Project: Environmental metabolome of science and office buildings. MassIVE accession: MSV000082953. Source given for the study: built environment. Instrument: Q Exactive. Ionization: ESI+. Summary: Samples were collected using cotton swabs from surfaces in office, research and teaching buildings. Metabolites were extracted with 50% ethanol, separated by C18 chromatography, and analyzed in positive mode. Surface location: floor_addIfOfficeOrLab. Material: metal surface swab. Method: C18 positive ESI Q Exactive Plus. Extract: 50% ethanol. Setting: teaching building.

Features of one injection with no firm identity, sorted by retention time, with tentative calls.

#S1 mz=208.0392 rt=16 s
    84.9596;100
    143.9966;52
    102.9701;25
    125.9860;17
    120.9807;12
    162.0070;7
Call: Likely calcium adduct ion: CaC7H10N3O2+. Confidence 0.80.

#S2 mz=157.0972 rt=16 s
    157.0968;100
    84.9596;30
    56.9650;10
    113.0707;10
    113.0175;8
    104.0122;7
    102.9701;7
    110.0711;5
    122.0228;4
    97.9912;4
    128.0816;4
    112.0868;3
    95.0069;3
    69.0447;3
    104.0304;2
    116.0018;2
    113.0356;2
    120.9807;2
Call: Tentative composition C7H13N2O2+. Another ion of the same compound would help confirm this.

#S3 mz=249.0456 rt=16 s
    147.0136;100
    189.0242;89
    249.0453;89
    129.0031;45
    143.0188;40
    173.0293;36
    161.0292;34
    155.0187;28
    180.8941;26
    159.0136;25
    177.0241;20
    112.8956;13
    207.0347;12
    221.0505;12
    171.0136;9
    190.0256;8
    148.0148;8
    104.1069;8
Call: Neutral losses: CO to 221.0505, C2H2O to 207.0347, C2H4O2 to 189.0242. Formula: undetermined. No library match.

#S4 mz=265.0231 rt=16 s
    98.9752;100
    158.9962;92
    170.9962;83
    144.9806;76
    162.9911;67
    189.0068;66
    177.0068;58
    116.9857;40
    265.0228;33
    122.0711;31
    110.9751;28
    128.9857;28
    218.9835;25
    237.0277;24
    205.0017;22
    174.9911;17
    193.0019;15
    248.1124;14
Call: Likely calcium adduct ion: CaC7H13O8+. Confidence 0.97.

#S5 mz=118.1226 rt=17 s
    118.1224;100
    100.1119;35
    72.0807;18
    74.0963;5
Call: Neutral losses: H2O to 100.1119, C2H6O to 72.0807. Fragments: 100.1119 C6H14N+, 74.0963 C4H12N+, 72.0807 C4H10N+. [M+H]+ of C6H15NO, probably N,N-Diethylethanolamine, CCN(CC)CCO. Class: Organonitrogen compounds. Confidence 0.89.
Chance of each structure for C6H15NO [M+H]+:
N,N-Diethylethanolamine, CCN(CC)CCO (0.89)
none of these (0.11)

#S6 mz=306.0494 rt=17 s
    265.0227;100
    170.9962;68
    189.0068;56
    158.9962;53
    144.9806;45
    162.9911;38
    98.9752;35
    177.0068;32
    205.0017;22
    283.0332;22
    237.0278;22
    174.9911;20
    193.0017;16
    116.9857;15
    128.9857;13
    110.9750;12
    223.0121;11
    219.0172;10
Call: Likely metal adduct ion. Confidence 0.81.

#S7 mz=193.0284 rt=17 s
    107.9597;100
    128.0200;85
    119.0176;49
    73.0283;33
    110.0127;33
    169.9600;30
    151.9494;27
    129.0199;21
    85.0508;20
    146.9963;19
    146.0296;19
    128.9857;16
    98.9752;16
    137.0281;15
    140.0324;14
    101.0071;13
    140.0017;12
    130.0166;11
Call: By mass alone: 73.0283 C3H5O2+. Formula: undetermined. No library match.

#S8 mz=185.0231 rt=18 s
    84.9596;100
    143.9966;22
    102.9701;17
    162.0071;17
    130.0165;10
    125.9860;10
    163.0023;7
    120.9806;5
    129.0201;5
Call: Likely calcium adduct ion: CaC5H9N2O3+. Confidence 0.72.

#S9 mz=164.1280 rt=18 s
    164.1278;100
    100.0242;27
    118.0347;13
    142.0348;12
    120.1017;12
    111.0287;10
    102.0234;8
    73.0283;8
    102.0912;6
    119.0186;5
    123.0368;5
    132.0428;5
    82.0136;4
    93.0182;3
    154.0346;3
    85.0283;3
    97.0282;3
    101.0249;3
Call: Fragment formulas: 120.1017 C5H14NO2+, 102.0912 C5H12NO+, 73.0283 C3H5O2+. Tentative composition C7H18NO3+.

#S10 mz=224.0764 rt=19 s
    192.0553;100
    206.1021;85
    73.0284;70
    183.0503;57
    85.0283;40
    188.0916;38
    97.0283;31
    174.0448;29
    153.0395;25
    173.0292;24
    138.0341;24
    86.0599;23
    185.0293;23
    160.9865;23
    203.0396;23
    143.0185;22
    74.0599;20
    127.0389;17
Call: Tentative composition C7H14NO7+. Another ion of the same compound would help confirm this. Much of the strong signal is not assigned to this ion.

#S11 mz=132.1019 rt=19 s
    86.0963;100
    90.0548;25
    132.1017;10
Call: Neutral losses: C3H6 to 90.0548, CH2O2 to 86.0963. Tentatively Leucine, CC(C)CC(N)C(=O)O or a related isomer (C6H13NO2, [M+H]+). Class: Carboxylic acids and derivatives. Confidence 0.55.
Chance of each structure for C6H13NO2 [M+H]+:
Leucine, CC(C)CC(N)C(=O)O (0.55)
Isoleucine, CCC(C)C(N)C(=O)O (0.06)
none of these (0.39)

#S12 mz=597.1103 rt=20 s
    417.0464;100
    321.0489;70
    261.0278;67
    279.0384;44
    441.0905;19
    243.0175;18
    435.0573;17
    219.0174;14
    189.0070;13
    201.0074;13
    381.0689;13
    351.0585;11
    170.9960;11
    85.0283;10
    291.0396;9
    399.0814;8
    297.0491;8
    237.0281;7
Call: Neutral losses: C6H10O5 to 435.0573, C6H12O6 to 417.0464. By mass alone: 85.0283 C4H5O2+. Formula: undetermined. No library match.

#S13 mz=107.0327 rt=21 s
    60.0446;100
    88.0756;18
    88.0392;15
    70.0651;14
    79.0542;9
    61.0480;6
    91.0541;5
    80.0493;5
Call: Formula: undetermined. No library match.

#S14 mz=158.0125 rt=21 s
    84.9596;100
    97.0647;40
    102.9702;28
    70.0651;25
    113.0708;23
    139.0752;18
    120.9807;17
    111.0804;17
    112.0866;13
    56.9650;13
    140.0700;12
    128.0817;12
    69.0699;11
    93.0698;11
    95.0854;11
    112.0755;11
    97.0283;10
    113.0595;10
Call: Likely inorganic or metal-containing ion. A better scan would help confirm this. Confidence 0.78.

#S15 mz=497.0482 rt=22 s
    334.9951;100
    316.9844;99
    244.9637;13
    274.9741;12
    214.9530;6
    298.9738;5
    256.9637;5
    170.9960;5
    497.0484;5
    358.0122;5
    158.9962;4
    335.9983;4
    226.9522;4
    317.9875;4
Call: Likely iron adduct ion: FeC18H21N2O11+. Confidence 0.63.

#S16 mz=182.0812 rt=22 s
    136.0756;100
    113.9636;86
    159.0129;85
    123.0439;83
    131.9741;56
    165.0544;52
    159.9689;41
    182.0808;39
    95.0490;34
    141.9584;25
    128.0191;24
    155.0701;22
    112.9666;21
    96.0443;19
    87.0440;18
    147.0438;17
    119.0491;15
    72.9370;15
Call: Neutral losses: NH3 to 165.0544, HCN to 155.0701, H2O + NH3 to 147.0438, CH2O2 to 136.0756. [M+H]+ of C9H11NO3, probably Tyrosine, NC(Cc1ccc(O)cc1)C(=O)O. Confidence 0.75.
Chance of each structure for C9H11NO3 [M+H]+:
Tyrosine, NC(Cc1ccc(O)cc1)C(=O)O (0.75)
none of these (0.25)

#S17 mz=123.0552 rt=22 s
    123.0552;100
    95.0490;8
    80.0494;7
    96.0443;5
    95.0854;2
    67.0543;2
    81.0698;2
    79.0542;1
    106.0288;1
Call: Neutral losses: HCN to 96.0443, HNCO to 80.0494. The ion is C6H7N2O+. Confidence 1.00.

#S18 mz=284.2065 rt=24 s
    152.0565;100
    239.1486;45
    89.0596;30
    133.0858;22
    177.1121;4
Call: Neutral losses: C2H7N to 239.1486. Main product ions: 239.1486 C10H23O6+, 133.0858 C6H13O3+, 89.0596 C4H9O2+. Tentative composition C12H30NO6+.

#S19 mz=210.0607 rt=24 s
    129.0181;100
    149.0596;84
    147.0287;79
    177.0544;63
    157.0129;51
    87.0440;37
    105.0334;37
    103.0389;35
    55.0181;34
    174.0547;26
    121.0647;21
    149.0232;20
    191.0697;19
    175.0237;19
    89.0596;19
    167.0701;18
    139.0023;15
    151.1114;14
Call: Neutral losses: H2O + NH3 to 175.0237. Peaks explained: 157.0129 C6H5O5+, 147.0287 C5H7O5+, 129.0181 C5H5O4+, 103.0389 C4H7O3+, 87.0440 C4H7O2+, 55.0181 C3H3O+. C6H12NO7+; most likely C6H8O7 as [M+NH4]+. No structure assigned.

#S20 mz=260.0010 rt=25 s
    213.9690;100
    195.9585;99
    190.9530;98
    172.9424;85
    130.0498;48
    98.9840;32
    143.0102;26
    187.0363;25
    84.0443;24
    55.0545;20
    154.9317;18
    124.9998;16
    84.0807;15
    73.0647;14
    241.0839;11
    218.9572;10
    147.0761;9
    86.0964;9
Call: Likely inorganic or metal-containing ion. A better scan would help confirm this. Confidence 0.78.

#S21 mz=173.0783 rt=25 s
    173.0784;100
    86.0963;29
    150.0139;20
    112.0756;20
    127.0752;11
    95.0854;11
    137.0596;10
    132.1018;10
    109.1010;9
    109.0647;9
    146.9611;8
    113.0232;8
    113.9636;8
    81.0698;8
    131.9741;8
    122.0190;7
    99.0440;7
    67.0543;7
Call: By mass alone: 113.0232 C5H5O3+, 99.0440 C5H7O2+. Formula: undetermined. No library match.

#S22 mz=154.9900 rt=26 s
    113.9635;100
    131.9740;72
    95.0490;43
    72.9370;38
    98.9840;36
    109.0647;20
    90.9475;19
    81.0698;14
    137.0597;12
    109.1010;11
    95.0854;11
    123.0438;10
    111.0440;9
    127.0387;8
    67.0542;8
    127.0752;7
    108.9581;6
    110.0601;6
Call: Likely iron adduct ion: FeC4H7N2O+. Confidence 0.89.

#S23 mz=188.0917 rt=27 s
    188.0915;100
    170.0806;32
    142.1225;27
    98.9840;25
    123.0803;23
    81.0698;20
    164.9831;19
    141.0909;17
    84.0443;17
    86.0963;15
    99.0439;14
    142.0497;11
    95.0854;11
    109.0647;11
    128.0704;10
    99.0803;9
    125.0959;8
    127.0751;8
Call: Neutral losses: H2O to 170.0806, C2H6O to 142.0497, C2H4O2 to 128.0704. C8H14NO4+; most likely C8H13NO4 as [M+H]+. No structure assigned. Confidence 0.79.

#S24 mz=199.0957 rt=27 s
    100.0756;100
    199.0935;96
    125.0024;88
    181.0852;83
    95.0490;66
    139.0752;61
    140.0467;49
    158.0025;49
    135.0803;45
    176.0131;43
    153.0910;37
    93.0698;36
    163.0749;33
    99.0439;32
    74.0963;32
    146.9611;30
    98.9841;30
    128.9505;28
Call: Neutral losses: H2O to 181.0852, CH2O2 to 153.0910, C2H4O2 to 139.0752, CH2O2 + H2O to 135.0803. By mass alone: 139.0752 C8H11O2+, 135.0803 C9H11O+, 95.0490 C6H7O+. Formula: undetermined. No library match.

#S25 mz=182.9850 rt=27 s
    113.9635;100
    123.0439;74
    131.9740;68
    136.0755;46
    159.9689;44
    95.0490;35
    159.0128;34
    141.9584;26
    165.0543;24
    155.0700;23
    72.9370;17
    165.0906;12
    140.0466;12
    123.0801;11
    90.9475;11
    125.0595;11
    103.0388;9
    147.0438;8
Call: Likely iron adduct ion: FeC5H7N2O2+. Confidence 0.93.
